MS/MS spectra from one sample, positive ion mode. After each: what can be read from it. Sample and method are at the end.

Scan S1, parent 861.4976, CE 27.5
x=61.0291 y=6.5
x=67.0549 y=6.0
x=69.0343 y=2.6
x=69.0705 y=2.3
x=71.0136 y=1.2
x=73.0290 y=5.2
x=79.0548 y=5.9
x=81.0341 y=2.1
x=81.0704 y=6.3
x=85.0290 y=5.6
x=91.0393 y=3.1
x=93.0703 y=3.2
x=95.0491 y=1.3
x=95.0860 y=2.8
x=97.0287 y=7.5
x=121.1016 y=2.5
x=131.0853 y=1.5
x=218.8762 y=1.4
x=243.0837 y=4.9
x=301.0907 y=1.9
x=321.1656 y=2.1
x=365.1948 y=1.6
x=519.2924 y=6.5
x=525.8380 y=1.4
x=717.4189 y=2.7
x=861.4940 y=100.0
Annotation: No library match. No formula scored well. Small ions: 131.0853 C10H11+, 121.1016 C9H13+, 97.0287 C5H5O2+, 95.0860 C7H11+, 95.0491 C6H7O+, 93.0703 C7H9+, 91.0393 C3H7O3+, 85.0290 C4H5O2+, 81.0704 C6H9+, 81.0341 C5H5O+, 79.0548 C6H7+, 73.0290 C3H5O2+, 69.0705 C5H9+, 67.0549 C5H7+.

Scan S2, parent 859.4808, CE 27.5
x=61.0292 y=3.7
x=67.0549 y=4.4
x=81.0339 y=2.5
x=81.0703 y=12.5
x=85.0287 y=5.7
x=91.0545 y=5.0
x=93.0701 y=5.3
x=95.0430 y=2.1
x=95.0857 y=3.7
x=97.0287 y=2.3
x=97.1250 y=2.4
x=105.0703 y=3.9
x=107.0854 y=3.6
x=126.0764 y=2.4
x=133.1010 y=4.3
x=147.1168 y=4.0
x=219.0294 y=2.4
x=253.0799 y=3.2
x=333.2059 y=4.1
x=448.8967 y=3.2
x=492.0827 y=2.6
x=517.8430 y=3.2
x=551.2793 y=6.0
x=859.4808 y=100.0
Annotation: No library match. No formula scored well. Small ions: 147.1168 C11H15+, 133.1010 C10H13+, 107.0854 C8H11+, 105.0703 C8H9+, 97.0287 C5H5O2+, 95.0857 C7H11+, 93.0701 C7H9+, 91.0545 C7H7+, 85.0287 C4H5O2+, 81.0703 C6H9+, 81.0339 C5H5O+, 67.0549 C5H7+.

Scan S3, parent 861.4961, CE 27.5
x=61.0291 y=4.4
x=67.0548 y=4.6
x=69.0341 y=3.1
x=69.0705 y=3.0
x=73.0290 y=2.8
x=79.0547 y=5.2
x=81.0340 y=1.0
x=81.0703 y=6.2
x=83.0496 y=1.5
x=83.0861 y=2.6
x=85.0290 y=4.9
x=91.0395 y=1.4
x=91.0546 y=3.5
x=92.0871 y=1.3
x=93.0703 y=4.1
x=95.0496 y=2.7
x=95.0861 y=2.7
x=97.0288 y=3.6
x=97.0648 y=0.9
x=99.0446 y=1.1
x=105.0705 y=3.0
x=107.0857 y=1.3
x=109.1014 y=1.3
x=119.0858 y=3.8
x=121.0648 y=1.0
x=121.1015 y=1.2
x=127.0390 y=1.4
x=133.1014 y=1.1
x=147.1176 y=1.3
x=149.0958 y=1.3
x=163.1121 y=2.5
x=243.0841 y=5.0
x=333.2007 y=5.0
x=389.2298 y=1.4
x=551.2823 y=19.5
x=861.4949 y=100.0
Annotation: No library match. No formula scored well. Small ions: 163.1121 C11H15O+, 133.1014 C10H13+, 127.0390 C6H7O3+, 121.1015 C9H13+, 121.0648 C8H9O+, 119.0858 C9H11+, 109.1014 C8H13+, 107.0857 C8H11+, 105.0705 C8H9+, 99.0446 C5H7O2+, 97.0288 C5H5O2+, 95.0861 C7H11+, 95.0496 C6H7O+, 93.0703 C7H9+, 91.0546 C7H7+, 91.0395 C3H7O3+, 85.0290 C4H5O2+, 83.0861 C6H11+, 83.0496 C5H7O+, 81.0703 C6H9+, 81.0340 C5H5O+, 79.0547 C6H7+, 73.0290 C3H5O2+, 69.0705 C5H9+, 69.0341 C4H5O+, 67.0548 C5H7+, 61.0291 C2H5O2+.

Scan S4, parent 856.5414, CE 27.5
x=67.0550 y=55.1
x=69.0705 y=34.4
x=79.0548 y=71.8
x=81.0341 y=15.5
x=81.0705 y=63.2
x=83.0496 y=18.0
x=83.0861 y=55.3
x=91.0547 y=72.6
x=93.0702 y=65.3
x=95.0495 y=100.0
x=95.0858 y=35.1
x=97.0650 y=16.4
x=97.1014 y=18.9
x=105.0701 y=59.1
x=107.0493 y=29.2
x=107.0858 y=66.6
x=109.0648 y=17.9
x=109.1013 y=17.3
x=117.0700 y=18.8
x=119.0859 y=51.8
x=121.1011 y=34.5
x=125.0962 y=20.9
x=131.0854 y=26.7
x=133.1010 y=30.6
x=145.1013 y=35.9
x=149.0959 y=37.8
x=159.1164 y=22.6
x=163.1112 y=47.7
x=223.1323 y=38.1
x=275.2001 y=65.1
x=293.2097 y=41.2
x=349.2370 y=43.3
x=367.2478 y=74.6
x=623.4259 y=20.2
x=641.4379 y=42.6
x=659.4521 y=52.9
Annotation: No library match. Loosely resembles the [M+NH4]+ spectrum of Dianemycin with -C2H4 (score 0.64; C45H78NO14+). No formula scored well. Small ions: 159.1164 C12H15+, 145.1013 C11H13+, 133.1010 C10H13+, 131.0854 C10H11+, 125.0962 C8H13O+, 121.1011 C9H13+, 119.0859 C9H11+, 117.0700 C9H9+, 109.1013 C8H13+, 109.0648 C7H9O+, 107.0858 C8H11+, 107.0493 C7H7O+, 105.0701 C8H9+, 97.1014 C7H13+, 97.0650 C6H9O+, 95.0858 C7H11+, 95.0495 C6H7O+, 93.0702 C7H9+, 91.0547 C7H7+, 83.0861 C6H11+, 83.0496 C5H7O+, 81.0705 C6H9+, 81.0341 C5H5O+, 79.0548 C6H7+, 69.0705 C5H9+.

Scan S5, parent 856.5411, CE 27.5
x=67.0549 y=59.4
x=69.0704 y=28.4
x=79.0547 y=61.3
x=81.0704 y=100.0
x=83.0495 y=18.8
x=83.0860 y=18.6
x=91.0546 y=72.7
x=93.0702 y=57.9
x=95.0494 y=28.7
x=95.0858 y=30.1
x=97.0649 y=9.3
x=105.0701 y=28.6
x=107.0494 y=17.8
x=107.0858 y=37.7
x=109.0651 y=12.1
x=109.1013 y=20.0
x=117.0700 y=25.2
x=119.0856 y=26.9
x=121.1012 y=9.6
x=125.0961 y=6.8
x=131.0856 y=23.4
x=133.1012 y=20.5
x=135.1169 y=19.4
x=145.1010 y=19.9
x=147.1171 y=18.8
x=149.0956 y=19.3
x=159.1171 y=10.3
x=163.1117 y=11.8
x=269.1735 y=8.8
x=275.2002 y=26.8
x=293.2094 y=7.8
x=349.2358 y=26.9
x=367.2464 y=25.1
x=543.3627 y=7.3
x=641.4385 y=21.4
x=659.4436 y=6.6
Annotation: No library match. No formula scored well. Small ions: 163.1117 C11H15O+, 159.1171 C12H15+, 147.1171 C11H15+, 145.1010 C11H13+, 135.1169 C10H15+, 133.1012 C10H13+, 131.0856 C10H11+, 125.0961 C8H13O+, 121.1012 C9H13+, 119.0856 C9H11+, 117.0700 C9H9+, 109.1013 C8H13+, 109.0651 C7H9O+, 107.0858 C8H11+, 107.0494 C7H7O+, 105.0701 C8H9+, 97.0649 C6H9O+, 95.0858 C7H11+, 95.0494 C6H7O+, 93.0702 C7H9+, 91.0546 C7H7+, 83.0860 C6H11+, 83.0495 C5H7O+, 81.0704 C6H9+, 79.0547 C6H7+, 69.0704 C5H9+, 67.0549 C5H7+.

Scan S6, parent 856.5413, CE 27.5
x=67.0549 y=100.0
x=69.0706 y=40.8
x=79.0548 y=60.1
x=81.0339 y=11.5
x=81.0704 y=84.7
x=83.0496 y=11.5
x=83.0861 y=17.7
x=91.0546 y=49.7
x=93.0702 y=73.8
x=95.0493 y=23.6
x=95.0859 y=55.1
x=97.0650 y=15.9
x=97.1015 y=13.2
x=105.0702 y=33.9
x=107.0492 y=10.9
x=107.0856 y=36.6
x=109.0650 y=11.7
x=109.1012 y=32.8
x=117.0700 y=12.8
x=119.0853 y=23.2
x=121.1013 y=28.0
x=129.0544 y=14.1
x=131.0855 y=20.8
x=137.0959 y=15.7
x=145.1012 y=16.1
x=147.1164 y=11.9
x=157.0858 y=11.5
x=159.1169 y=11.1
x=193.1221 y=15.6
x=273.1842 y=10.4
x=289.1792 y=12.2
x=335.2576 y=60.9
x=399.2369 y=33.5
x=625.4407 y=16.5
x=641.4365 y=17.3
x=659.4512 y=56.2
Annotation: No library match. No formula scored well. Small ions: 159.1169 C12H15+, 157.0858 C8H13O3+, 147.1164 C11H15+, 145.1012 C11H13+, 137.0959 C9H13O+, 131.0855 C10H11+, 129.0544 C6H9O3+, 121.1013 C9H13+, 119.0853 C9H11+, 117.0700 C9H9+, 109.1012 C8H13+, 109.0650 C7H9O+, 107.0856 C8H11+, 107.0492 C7H7O+, 105.0702 C8H9+, 97.1015 C7H13+, 97.0650 C6H9O+, 95.0859 C7H11+, 95.0493 C6H7O+, 93.0702 C7H9+, 91.0546 C7H7+, 83.0861 C6H11+, 83.0496 C5H7O+, 81.0704 C6H9+, 81.0339 C5H5O+, 79.0548 C6H7+, 69.0706 C5H9+, 67.0549 C5H7+.

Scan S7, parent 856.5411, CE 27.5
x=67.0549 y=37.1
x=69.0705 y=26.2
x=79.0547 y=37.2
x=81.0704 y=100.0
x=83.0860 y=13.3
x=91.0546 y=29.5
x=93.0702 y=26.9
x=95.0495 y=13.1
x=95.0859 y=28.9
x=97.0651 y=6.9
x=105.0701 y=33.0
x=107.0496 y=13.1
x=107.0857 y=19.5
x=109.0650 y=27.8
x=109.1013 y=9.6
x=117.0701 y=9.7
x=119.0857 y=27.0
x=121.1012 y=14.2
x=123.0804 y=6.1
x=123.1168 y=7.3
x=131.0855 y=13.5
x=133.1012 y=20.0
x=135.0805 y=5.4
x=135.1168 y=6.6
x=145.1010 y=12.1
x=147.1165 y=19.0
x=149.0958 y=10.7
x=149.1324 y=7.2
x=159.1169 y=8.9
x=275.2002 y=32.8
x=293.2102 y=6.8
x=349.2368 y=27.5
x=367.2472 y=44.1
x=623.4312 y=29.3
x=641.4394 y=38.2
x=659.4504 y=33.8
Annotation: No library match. No formula scored well. Small ions: 159.1169 C12H15+, 149.1324 C11H17+, 147.1165 C11H15+, 145.1010 C11H13+, 135.1168 C10H15+, 135.0805 C9H11O+, 133.1012 C10H13+, 131.0855 C10H11+, 123.1168 C9H15+, 123.0804 C8H11O+, 121.1012 C9H13+, 119.0857 C9H11+, 117.0701 C9H9+, 109.1013 C8H13+, 109.0650 C7H9O+, 107.0857 C8H11+, 107.0496 C7H7O+, 105.0701 C8H9+, 97.0651 C6H9O+, 95.0859 C7H11+, 95.0495 C6H7O+, 93.0702 C7H9+, 91.0546 C7H7+, 83.0860 C6H11+, 81.0704 C6H9+, 79.0547 C6H7+, 69.0705 C5H9+, 67.0549 C5H7+.

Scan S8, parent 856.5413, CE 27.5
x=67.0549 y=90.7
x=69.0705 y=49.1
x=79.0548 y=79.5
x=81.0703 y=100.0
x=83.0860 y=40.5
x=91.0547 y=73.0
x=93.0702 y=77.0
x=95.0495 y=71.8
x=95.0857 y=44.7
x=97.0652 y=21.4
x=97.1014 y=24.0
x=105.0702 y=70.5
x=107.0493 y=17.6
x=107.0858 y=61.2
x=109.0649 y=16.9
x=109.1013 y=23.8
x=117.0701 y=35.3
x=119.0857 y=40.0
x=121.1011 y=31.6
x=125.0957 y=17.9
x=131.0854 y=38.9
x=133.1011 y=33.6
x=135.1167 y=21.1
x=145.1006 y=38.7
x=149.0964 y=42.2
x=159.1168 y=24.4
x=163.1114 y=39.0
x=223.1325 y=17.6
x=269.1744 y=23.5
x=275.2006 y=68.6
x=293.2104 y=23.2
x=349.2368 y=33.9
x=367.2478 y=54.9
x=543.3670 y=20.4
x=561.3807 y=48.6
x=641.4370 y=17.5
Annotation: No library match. No formula scored well. Small ions: 159.1168 C12H15+, 149.0964 C10H13O+, 135.1167 C10H15+, 133.1011 C10H13+, 131.0854 C10H11+, 121.1011 C9H13+, 119.0857 C9H11+, 117.0701 C9H9+, 109.1013 C8H13+, 109.0649 C7H9O+, 107.0858 C8H11+, 107.0493 C7H7O+, 105.0702 C8H9+, 97.1014 C7H13+, 97.0652 C6H9O+, 95.0857 C7H11+, 95.0495 C6H7O+, 93.0702 C7H9+, 91.0547 C7H7+, 83.0860 C6H11+, 81.0703 C6H9+, 79.0548 C6H7+, 69.0705 C5H9+, 67.0549 C5H7+.

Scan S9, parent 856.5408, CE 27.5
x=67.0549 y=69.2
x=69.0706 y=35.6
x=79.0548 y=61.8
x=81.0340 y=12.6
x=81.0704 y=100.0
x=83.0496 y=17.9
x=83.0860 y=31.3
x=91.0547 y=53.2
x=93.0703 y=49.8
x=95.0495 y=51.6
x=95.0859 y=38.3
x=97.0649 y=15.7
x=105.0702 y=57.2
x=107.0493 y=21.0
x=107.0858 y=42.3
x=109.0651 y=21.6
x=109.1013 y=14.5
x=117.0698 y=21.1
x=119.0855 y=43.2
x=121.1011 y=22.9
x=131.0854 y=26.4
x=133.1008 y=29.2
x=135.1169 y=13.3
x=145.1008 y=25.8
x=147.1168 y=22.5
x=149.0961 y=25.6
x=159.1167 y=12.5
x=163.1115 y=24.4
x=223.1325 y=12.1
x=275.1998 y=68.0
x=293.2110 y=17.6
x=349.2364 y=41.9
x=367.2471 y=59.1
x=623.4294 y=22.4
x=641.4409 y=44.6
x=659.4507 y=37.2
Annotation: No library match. No formula scored well. Small ions: 159.1167 C12H15+, 149.0961 C10H13O+, 147.1168 C11H15+, 145.1008 C11H13+, 135.1169 C10H15+, 133.1008 C10H13+, 131.0854 C10H11+, 121.1011 C9H13+, 119.0855 C9H11+, 117.0698 C9H9+, 109.1013 C8H13+, 109.0651 C7H9O+, 107.0858 C8H11+, 107.0493 C7H7O+, 105.0702 C8H9+, 97.0649 C6H9O+, 95.0859 C7H11+, 95.0495 C6H7O+, 93.0703 C7H9+, 91.0547 C7H7+, 83.0860 C6H11+, 83.0496 C5H7O+, 81.0704 C6H9+, 81.0340 C5H5O+, 79.0548 C6H7+, 69.0706 C5H9+, 67.0549 C5H7+.

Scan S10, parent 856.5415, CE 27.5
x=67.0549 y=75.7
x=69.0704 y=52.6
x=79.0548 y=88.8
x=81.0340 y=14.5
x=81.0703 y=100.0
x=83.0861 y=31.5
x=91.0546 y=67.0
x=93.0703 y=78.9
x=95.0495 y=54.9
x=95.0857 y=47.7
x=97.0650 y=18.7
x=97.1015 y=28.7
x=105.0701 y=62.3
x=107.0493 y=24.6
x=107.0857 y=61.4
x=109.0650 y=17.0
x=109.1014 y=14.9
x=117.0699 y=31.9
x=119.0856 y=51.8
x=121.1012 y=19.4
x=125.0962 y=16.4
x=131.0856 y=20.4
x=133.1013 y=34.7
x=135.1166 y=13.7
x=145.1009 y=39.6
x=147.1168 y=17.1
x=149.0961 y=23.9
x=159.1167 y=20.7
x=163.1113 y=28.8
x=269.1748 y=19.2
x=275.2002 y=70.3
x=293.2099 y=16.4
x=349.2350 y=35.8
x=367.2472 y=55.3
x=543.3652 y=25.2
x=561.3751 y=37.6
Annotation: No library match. No formula scored well. Small ions: 159.1167 C12H15+, 149.0961 C10H13O+, 147.1168 C11H15+, 145.1009 C11H13+, 135.1166 C10H15+, 133.1013 C10H13+, 131.0856 C10H11+, 125.0962 C8H13O+, 121.1012 C9H13+, 119.0856 C9H11+, 117.0699 C9H9+, 109.1014 C8H13+, 109.0650 C7H9O+, 107.0857 C8H11+, 107.0493 C7H7O+, 105.0701 C8H9+, 97.1015 C7H13+, 97.0650 C6H9O+, 95.0857 C7H11+, 95.0495 C6H7O+, 93.0703 C7H9+, 91.0546 C7H7+, 83.0861 C6H11+, 81.0703 C6H9+, 81.0340 C5H5O+, 79.0548 C6H7+, 69.0704 C5H9+, 67.0549 C5H7+.

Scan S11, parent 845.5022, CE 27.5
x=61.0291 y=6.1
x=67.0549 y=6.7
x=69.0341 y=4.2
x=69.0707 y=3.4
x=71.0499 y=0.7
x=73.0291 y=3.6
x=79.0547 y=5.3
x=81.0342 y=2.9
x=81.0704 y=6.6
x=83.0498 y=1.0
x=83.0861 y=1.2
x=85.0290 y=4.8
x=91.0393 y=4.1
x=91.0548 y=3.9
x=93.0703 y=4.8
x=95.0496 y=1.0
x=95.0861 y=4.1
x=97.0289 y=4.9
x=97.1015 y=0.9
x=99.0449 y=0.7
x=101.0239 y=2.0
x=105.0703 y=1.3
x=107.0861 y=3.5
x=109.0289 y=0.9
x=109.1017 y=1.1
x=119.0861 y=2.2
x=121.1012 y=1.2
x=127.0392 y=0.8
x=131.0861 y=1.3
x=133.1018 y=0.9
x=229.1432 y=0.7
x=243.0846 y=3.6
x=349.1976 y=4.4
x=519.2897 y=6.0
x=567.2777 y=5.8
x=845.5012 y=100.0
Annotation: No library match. No formula scored well. Small ions: 133.1018 C10H13+, 131.0861 C10H11+, 127.0392 C6H7O3+, 121.1012 C9H13+, 119.0861 C9H11+, 109.1017 C8H13+, 109.0289 C6H5O2+, 107.0861 C8H11+, 105.0703 C8H9+, 101.0239 C4H5O3+, 97.1015 C7H13+, 97.0289 C5H5O2+, 95.0861 C7H11+, 95.0496 C6H7O+, 93.0703 C7H9+, 91.0548 C7H7+, 91.0393 C3H7O3+, 85.0290 C4H5O2+, 83.0861 C6H11+, 83.0498 C5H7O+, 81.0704 C6H9+, 81.0342 C5H5O+, 79.0547 C6H7+, 69.0341 C4H5O+, 67.0549 C5H7+.

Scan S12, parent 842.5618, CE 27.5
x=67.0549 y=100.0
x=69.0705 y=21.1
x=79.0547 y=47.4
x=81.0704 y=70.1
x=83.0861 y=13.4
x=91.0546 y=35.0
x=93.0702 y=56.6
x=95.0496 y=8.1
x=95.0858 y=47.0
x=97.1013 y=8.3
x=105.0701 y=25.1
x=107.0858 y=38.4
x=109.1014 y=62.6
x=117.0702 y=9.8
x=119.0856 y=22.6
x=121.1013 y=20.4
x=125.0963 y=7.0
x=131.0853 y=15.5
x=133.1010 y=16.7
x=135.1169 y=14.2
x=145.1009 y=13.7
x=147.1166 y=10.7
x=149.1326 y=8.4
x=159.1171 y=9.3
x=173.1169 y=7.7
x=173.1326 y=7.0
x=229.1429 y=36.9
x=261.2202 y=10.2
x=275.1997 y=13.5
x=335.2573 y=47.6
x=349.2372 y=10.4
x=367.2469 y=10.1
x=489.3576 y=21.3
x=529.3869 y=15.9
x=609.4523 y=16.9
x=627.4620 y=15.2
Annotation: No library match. No formula scored well. Small ions: 173.1326 C13H17+, 159.1171 C12H15+, 149.1326 C11H17+, 147.1166 C11H15+, 145.1009 C11H13+, 135.1169 C10H15+, 133.1010 C10H13+, 131.0853 C10H11+, 125.0963 C8H13O+, 121.1013 C9H13+, 119.0856 C9H11+, 117.0702 C9H9+, 109.1014 C8H13+, 107.0858 C8H11+, 105.0701 C8H9+, 97.1013 C7H13+, 95.0858 C7H11+, 95.0496 C6H7O+, 93.0702 C7H9+, 91.0546 C7H7+, 83.0861 C6H11+, 81.0704 C6H9+, 79.0547 C6H7+, 69.0705 C5H9+, 67.0549 C5H7+.

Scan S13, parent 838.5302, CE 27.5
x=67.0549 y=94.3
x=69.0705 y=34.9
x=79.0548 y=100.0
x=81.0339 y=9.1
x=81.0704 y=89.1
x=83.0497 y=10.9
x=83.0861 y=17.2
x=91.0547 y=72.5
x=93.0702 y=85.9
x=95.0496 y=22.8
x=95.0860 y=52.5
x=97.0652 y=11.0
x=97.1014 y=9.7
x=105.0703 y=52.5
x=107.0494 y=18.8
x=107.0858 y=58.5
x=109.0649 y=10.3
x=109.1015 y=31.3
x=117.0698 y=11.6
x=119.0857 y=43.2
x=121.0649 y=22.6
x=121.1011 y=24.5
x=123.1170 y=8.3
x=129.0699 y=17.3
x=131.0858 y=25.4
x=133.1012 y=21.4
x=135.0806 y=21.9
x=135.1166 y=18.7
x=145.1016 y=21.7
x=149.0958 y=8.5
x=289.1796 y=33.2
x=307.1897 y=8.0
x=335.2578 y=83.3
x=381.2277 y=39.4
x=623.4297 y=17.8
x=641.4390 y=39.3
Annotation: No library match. No formula scored well. Small ions: 145.1016 C11H13+, 135.1166 C10H15+, 135.0806 C9H11O+, 133.1012 C10H13+, 131.0858 C10H11+, 129.0699 C10H9+, 123.1170 C9H15+, 121.1011 C9H13+, 121.0649 C8H9O+, 119.0857 C9H11+, 117.0698 C9H9+, 109.1015 C8H13+, 109.0649 C7H9O+, 107.0858 C8H11+, 107.0494 C7H7O+, 105.0703 C8H9+, 97.1014 C7H13+, 97.0652 C6H9O+, 95.0860 C7H11+, 95.0496 C6H7O+, 93.0702 C7H9+, 91.0547 C7H7+, 83.0861 C6H11+, 83.0497 C5H7O+, 81.0704 C6H9+, 81.0339 C5H5O+, 79.0548 C6H7+, 69.0705 C5H9+, 67.0549 C5H7+.

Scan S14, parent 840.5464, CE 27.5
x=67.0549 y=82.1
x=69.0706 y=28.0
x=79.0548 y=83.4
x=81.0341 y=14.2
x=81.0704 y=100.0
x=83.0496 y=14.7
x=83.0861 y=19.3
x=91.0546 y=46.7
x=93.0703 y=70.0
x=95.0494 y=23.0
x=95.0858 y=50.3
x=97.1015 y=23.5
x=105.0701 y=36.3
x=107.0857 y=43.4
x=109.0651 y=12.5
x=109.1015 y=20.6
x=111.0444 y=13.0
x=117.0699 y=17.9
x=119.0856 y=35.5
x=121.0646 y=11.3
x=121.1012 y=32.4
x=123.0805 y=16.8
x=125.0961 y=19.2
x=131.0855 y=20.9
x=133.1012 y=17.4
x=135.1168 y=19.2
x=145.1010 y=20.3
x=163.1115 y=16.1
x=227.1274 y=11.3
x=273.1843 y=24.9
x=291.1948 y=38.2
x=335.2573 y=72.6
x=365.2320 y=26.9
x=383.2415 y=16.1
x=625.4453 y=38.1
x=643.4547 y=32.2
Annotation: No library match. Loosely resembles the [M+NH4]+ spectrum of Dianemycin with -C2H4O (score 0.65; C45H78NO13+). No formula scored well. Small ions: 145.1010 C11H13+, 135.1168 C10H15+, 133.1012 C10H13+, 131.0855 C10H11+, 125.0961 C8H13O+, 123.0805 C8H11O+, 121.1012 C9H13+, 121.0646 C8H9O+, 119.0856 C9H11+, 117.0699 C9H9+, 111.0444 C6H7O2+, 109.1015 C8H13+, 109.0651 C7H9O+, 107.0857 C8H11+, 105.0701 C8H9+, 97.1015 C7H13+, 95.0858 C7H11+, 95.0494 C6H7O+, 93.0703 C7H9+, 91.0546 C7H7+, 83.0861 C6H11+, 83.0496 C5H7O+, 81.0704 C6H9+, 81.0341 C5H5O+, 79.0548 C6H7+, 69.0706 C5H9+, 67.0549 C5H7+.

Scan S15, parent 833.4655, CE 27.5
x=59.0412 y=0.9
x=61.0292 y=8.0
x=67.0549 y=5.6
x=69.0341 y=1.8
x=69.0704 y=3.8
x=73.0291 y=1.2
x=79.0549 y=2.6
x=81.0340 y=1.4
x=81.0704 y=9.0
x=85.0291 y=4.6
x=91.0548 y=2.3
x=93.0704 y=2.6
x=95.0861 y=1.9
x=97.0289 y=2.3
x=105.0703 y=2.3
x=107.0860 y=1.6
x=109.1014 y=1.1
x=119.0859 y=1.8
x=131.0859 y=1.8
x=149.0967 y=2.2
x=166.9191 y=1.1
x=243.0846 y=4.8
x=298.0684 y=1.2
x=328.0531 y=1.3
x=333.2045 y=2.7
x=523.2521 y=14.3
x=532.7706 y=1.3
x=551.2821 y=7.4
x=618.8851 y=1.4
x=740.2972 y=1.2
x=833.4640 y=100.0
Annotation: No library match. No formula scored well. Small ions: 149.0967 C10H13O+, 131.0859 C10H11+, 119.0859 C9H11+, 109.1014 C8H13+, 107.0860 C8H11+, 105.0703 C8H9+, 97.0289 C5H5O2+, 95.0861 C7H11+, 93.0704 C7H9+, 91.0548 C7H7+, 85.0291 C4H5O2+, 81.0704 C6H9+, 81.0340 C5H5O+, 79.0549 C6H7+, 73.0291 C3H5O2+, 69.0704 C5H9+, 69.0341 C4H5O+, 67.0549 C5H7+.

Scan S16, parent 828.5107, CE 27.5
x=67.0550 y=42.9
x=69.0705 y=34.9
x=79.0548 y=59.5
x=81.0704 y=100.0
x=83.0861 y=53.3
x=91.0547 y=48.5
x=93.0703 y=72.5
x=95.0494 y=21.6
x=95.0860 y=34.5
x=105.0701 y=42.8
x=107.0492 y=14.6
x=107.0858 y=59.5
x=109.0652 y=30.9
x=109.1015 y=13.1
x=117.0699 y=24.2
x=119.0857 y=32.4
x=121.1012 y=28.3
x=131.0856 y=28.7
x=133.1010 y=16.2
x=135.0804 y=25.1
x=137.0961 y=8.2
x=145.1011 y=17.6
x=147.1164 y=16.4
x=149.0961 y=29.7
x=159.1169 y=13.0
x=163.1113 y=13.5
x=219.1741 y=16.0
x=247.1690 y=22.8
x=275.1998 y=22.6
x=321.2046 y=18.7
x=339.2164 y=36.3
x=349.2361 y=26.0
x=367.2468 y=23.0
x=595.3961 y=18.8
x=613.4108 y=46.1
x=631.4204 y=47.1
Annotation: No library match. No formula scored well. Small ions: 159.1169 C12H15+, 149.0961 C10H13O+, 147.1164 C11H15+, 145.1011 C11H13+, 137.0961 C9H13O+, 135.0804 C9H11O+, 133.1010 C10H13+, 131.0856 C10H11+, 121.1012 C9H13+, 119.0857 C9H11+, 117.0699 C9H9+, 109.1015 C8H13+, 109.0652 C7H9O+, 107.0858 C8H11+, 107.0492 C7H7O+, 105.0701 C8H9+, 95.0860 C7H11+, 95.0494 C6H7O+, 93.0703 C7H9+, 91.0547 C7H7+, 83.0861 C6H11+, 81.0704 C6H9+, 79.0548 C6H7+, 69.0705 C5H9+.

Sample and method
Study organism: Cycas revoluta
Mass spectrometer: Q Exactive
Project: Reference metabolome of Cycas revoluta, several tissues, redundant spectra removed
